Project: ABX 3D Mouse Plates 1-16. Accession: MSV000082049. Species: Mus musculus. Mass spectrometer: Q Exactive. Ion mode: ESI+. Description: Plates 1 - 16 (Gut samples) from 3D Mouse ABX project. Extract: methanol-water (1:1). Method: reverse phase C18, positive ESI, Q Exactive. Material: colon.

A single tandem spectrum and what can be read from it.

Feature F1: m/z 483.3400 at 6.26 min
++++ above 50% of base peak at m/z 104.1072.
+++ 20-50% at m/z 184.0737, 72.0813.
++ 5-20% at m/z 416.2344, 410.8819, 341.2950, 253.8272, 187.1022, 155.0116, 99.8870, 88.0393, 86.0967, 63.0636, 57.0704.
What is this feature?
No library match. No formula scored well. Low-mass fragments fit 104.1072 C5H14NO+, 88.0393 C3H6NO2+, 86.0967 C5H12N+, 72.0813 C4H10N+, 57.0704 C4H9+.
